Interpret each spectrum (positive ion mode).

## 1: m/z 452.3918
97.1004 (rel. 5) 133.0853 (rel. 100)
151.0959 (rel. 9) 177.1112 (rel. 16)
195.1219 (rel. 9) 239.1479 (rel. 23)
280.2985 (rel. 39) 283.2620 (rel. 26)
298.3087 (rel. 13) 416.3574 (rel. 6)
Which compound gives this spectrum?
By mass alone: 151.0959 C6H15O4+, 133.0853 C6H13O3+, 97.1004 C7H13+. No confident formula. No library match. Retention time: 1373 s.

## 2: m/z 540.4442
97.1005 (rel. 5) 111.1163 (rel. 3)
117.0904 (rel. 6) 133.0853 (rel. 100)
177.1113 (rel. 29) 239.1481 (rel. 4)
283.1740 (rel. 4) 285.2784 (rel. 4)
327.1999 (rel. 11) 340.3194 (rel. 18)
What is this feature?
By mass alone: 133.0853 C6H13O3+, 117.0904 C6H13O2+. No confident formula. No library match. Retention time: 1388 s.

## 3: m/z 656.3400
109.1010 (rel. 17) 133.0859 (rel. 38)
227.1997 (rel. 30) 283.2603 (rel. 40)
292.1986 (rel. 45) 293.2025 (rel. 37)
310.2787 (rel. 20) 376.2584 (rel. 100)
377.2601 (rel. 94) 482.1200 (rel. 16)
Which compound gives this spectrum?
By mass alone: 133.0859 C6H13O3+, 109.1010 C8H13+. No confident formula. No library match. Retention time: 1393 s.

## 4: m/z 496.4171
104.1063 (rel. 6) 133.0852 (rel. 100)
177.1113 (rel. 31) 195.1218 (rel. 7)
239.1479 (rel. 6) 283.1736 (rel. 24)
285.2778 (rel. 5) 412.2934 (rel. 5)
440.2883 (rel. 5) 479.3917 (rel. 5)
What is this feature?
By mass alone: 133.0852 C6H13O3+, 104.1063 C5H14NO+. No confident formula. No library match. Retention time: 1411 s.

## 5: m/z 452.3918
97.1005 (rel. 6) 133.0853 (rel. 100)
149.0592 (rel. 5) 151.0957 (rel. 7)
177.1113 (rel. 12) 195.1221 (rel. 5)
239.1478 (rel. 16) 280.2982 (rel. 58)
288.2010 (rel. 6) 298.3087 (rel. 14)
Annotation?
By mass alone: 133.0853 C6H13O3+, 97.1005 C7H13+. No confident formula. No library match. Retention time: 1439 s.

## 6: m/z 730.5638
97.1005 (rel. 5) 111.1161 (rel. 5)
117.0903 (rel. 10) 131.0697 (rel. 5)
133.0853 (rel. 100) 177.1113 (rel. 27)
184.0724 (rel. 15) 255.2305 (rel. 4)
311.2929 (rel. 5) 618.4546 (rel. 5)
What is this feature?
By mass alone: 133.0853 C6H13O3+, 117.0903 C6H13O2+, 97.1005 C7H13+. No confident formula. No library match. Retention time: 1472 s.

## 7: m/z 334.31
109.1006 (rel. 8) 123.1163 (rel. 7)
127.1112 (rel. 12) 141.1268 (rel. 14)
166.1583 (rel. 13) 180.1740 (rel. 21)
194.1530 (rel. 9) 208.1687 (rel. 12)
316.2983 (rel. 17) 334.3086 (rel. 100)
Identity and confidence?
By mass alone: 166.1583 C11H20N+, 141.1268 C9H17O+, 127.1112 C8H15O+, 123.1163 C9H15+, 109.1006 C8H13+. No confident formula. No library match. Retention time: 1481 s.

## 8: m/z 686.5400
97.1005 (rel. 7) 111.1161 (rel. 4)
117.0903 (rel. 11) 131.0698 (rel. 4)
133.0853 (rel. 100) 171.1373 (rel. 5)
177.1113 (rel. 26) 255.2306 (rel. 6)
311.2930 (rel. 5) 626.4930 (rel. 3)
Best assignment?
By mass alone: 171.1373 C10H19O2+, 133.0853 C6H13O3+, 117.0903 C6H13O2+, 97.1005 C7H13+. No confident formula. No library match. Retention time: 1487 s.

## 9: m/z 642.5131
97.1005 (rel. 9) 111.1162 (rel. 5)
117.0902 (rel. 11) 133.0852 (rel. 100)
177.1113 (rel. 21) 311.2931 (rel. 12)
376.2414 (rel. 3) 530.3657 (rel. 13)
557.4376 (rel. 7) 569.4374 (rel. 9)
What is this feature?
By mass alone: 133.0852 C6H13O3+, 117.0902 C6H13O2+, 97.1005 C7H13+. No confident formula. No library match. Retention time: 1508 s.

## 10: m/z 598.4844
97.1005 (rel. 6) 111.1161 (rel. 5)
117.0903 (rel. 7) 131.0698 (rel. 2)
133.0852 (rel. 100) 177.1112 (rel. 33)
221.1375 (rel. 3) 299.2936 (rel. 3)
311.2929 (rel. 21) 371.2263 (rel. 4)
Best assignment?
By mass alone: 133.0852 C6H13O3+, 117.0903 C6H13O2+, 97.1005 C7H13+. No confident formula. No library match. Retention time: 1536 s.

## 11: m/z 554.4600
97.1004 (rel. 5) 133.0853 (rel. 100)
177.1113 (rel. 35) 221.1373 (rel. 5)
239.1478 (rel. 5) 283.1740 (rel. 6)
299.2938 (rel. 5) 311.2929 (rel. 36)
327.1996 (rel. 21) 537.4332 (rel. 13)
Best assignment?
By mass alone: 133.0853 C6H13O3+. No confident formula. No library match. Retention time: 1565 s.

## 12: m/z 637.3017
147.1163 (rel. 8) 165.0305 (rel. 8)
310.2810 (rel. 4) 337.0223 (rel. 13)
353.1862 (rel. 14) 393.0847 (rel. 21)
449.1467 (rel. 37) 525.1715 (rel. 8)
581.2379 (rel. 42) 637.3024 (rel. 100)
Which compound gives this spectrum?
By mass alone: 147.1163 C11H15+. No confident formula. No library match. Retention time: 1582 s.

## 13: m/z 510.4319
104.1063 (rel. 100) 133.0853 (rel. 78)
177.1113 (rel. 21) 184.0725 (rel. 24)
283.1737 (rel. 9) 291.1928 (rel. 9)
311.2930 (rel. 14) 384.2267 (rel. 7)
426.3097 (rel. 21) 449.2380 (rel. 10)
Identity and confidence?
By mass alone: 133.0853 C6H13O3+, 104.1063 C5H14NO+. No confident formula. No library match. Retention time: 1587 s.

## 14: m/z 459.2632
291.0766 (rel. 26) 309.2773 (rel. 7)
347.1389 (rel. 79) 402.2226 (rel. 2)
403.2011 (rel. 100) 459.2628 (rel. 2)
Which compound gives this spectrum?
No confident formula. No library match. Retention time: 1635 s.

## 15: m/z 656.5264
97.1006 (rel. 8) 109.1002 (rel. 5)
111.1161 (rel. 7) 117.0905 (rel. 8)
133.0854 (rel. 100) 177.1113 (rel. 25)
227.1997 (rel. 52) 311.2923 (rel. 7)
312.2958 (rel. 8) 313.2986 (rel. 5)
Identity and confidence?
By mass alone: 133.0854 C6H13O3+, 117.0905 C6H13O2+, 111.1161 C8H15+, 97.1006 C7H13+. No confident formula. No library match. Retention time: 1665 s.

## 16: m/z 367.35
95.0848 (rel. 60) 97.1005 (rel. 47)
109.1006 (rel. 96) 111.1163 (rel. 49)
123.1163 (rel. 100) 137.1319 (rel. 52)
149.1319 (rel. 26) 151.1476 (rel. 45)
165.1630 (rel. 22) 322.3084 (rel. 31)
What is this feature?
By mass alone: 165.1630 C12H21+, 151.1476 C11H19+, 149.1319 C11H17+, 137.1319 C10H17+, 123.1163 C9H15+, 111.1163 C8H15+, 109.1006 C8H13+, 97.1005 C7H13+, 95.0848 C7H11+. No confident formula. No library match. Retention time: 1705 s.

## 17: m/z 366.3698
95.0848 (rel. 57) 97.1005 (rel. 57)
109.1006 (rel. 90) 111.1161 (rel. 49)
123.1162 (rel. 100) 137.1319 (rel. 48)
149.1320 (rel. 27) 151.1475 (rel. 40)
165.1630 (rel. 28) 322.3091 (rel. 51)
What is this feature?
By mass alone: 165.1630 C12H21+, 151.1475 C11H19+, 149.1320 C11H17+, 137.1319 C10H17+, 123.1162 C9H15+, 111.1161 C8H15+, 109.1006 C8H13+, 97.1005 C7H13+, 95.0848 C7H11+. No confident formula. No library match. Retention time: 1769 s.

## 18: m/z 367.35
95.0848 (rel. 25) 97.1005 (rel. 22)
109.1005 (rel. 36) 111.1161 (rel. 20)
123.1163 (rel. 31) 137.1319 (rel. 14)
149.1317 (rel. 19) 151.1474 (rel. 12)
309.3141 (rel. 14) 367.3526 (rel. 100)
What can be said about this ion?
By mass alone: 151.1474 C11H19+, 149.1317 C11H17+, 137.1319 C10H17+, 123.1163 C9H15+, 111.1161 C8H15+, 109.1005 C8H13+, 97.1005 C7H13+, 95.0848 C7H11+. No confident formula. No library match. Retention time: 2119 s.

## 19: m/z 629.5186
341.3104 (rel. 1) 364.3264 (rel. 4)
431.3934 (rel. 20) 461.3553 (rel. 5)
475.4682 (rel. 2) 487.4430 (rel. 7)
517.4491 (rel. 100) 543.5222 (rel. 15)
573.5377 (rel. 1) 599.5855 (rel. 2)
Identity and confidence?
No confident formula. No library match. Retention time: 2133 s.

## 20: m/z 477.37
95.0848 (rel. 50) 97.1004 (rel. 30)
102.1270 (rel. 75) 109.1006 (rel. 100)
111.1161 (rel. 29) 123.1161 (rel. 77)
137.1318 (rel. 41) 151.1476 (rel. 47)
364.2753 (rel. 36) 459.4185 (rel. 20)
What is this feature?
By mass alone: 151.1476 C11H19+, 137.1318 C10H17+, 123.1161 C9H15+, 111.1161 C8H15+, 109.1006 C8H13+, 102.1270 C6H16N+, 97.1004 C7H13+, 95.0848 C7H11+. No confident formula. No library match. Retention time: 2156 s.

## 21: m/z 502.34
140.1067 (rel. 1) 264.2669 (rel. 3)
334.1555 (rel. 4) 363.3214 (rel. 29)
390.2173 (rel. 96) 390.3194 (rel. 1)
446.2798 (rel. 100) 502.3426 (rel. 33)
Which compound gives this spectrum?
No confident formula. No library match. Retention time: 2506 s.

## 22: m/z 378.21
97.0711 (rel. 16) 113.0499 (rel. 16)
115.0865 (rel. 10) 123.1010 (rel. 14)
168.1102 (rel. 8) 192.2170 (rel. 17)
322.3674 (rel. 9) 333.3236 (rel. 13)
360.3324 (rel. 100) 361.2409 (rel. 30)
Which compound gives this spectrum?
By mass alone: 115.0865 C5H11N2O+. No confident formula. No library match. Retention time: 2583 s.

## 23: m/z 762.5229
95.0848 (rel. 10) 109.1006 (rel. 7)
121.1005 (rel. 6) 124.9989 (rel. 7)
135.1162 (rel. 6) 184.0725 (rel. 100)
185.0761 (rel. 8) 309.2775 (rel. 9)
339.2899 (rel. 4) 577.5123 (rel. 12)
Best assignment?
By mass alone: 135.1162 C10H15+, 121.1005 C9H13+, 109.1006 C8H13+, 95.0848 C7H11+. No confident formula. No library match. Retention time: 2777 s.

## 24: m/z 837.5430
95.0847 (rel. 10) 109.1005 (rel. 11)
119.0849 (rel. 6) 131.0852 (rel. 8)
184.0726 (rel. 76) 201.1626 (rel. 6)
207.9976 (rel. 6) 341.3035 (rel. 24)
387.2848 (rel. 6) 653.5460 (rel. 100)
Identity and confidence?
By mass alone: 131.0852 C10H11+, 119.0849 C9H11+, 109.1005 C8H13+, 95.0847 C7H11+. No confident formula. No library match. Retention time: 3019 s.

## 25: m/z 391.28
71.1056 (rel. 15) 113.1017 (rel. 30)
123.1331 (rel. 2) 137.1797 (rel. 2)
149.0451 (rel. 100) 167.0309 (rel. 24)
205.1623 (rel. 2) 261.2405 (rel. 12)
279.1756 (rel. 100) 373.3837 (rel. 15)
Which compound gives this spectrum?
Likely siloxane background ion. Estimated probability 0.95. Retention time: 3199 s.

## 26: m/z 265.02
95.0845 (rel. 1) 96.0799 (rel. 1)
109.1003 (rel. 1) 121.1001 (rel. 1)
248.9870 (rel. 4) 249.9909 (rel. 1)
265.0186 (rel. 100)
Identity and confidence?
No confident formula. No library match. Retention time: 3393 s.

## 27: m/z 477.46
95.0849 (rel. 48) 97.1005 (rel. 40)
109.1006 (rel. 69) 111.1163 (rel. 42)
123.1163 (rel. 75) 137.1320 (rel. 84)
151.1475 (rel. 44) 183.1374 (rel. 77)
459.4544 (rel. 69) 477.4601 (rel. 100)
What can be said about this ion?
By mass alone: 151.1475 C11H19+, 137.1320 C10H17+, 123.1163 C9H15+, 111.1163 C8H15+, 109.1006 C8H13+, 97.1005 C7H13+, 95.0849 C7H11+. No confident formula. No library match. Retention time: 3454 s.

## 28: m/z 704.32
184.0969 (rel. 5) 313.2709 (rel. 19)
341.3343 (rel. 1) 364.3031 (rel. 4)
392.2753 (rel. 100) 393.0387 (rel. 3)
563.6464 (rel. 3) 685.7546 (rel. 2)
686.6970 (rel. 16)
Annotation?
No confident formula. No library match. Retention time: 3631 s.

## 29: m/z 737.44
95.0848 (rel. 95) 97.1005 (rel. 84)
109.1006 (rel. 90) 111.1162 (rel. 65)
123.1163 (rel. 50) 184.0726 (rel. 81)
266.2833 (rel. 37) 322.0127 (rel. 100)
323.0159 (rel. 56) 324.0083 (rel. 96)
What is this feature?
By mass alone: 123.1163 C9H15+, 111.1162 C8H15+, 109.1006 C8H13+, 97.1005 C7H13+, 95.0848 C7H11+. No confident formula. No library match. Retention time: 3712 s.

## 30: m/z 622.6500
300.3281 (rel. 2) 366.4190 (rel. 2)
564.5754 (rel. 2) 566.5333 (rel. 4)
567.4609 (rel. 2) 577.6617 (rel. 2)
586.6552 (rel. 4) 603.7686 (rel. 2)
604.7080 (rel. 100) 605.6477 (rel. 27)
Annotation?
Likely inorganic or metal-containing ion. Estimated probability 0.65. Retention time: 3816 s.

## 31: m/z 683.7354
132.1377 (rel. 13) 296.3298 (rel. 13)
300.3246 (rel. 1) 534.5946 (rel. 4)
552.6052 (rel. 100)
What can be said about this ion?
Likely inorganic or metal-containing ion. Estimated probability 0.80. Retention time: 4126 s.

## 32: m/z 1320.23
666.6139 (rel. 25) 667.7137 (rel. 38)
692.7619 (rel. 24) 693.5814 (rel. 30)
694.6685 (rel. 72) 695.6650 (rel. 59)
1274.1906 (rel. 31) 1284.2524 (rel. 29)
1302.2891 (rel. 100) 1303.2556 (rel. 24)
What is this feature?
No confident formula. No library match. Retention time: 4439 s.

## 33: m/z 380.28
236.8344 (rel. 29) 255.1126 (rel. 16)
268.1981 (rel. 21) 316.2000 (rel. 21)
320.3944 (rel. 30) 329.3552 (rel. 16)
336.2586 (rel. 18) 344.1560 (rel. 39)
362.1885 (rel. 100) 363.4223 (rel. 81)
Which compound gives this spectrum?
No confident formula. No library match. Retention time: 4564 s.

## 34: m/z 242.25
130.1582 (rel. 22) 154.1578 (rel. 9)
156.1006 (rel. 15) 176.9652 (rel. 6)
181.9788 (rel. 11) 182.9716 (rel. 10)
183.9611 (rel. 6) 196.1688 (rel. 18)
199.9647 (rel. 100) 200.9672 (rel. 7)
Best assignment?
No confident formula. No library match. Retention time: 4717 s.

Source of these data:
Organism or sample type: Homo sapiens
Mass spectrometer: LTQ Orbitrap Velos
Run details: method: lipidomics, positive mode, HSS T3 column, LTQ Orbitrap Velos; material: primary human microvascular endothelial cells; extract: MPLEx chloroform phase (lipids); treatment: mock infection; time: 0 h
Dataset: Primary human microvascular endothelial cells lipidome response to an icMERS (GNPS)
